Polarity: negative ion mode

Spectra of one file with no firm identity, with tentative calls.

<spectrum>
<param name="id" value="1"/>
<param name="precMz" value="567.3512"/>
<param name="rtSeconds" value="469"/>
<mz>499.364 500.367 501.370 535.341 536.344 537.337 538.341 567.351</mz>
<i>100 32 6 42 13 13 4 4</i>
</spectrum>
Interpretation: Ion formula probably C29H52NaO9-.
Peak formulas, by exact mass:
499.364 C28H51O7- (CHNaO2 lost)
567.351 C29H52NaO9- precursor

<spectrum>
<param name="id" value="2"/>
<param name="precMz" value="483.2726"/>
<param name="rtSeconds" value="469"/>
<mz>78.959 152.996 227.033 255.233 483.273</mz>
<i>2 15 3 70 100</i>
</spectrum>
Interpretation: A weak lead: LPG 16:0, C22H45O9P, [M-H]-. (p = 0.65).
Peak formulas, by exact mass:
152.996 C3H6O5P-
227.033 C6H12O7P-
255.233 C16H31O2-
483.273 C22H44O9P- precursor

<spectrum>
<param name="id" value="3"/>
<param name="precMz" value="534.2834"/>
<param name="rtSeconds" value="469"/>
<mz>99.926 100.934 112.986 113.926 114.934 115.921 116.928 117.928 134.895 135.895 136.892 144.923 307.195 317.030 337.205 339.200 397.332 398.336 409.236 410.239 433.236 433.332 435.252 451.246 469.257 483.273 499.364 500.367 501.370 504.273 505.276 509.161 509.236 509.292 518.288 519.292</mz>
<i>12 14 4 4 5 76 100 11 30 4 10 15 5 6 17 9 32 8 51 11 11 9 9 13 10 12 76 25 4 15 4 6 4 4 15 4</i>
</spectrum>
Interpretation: Ion formula probably C25H45NO9P-. This scan alone may not settle the call. Much of the strong signal is not assigned to this ion.

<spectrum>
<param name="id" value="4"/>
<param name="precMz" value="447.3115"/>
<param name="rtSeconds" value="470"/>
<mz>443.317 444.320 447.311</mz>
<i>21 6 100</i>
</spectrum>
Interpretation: Composition C27H43O5-; not identified further. This scan alone may not settle the call.

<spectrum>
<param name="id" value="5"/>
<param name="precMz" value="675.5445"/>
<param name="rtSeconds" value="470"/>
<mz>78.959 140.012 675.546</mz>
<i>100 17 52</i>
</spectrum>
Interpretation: Probably PE-Cer 35:0;O2, C37H77N2O6P, as [M-H]-. (p = 0.72).
Peak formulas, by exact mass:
78.959 O3P-
140.012 C2H7NO4P-
675.546 C37H76N2O6P- precursor

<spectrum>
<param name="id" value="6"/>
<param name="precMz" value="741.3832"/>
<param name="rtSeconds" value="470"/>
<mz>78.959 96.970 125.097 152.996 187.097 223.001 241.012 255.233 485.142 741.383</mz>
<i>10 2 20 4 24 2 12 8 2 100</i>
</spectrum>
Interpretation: Probably PI 25:1;O2, C34H63O15P, as [M-H]-. (p = 0.89).
Peak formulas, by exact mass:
78.959 O3P-
96.970 H2O4P-
125.097 C8H13O-
152.996 C3H6O5P-
187.097 C9H15O4-
223.001 C6H8O7P-
241.012 C6H10O8P-
255.233 C16H31O2-
485.142 C18H30O13P-
741.383 C34H62O15P- precursor

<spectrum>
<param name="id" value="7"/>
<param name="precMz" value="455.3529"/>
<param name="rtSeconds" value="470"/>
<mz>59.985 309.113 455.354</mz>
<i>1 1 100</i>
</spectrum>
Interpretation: Composition C30H47O3-; not identified further. This scan alone may not settle the call. (p = 0.93).
Chance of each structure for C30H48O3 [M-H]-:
Betulinic Acid, C=C(C)C1CCC2(C(=O)O)CCC3(C)C(CCC4C5(C)CCC(O)C(C)(C)C5CCC43C)C12 (0.28)
none of these (0.72)

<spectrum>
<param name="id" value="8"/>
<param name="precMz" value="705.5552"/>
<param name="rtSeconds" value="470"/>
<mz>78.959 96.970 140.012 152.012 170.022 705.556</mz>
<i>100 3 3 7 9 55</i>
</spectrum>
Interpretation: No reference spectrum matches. Formula candidates: C38H78N2O7P- 0.84. Assuming C38H78N2O7P-: fragments: 170.022 C3H9NO5P-, 152.012 C3H7NO4P-, 78.959 O3P-.
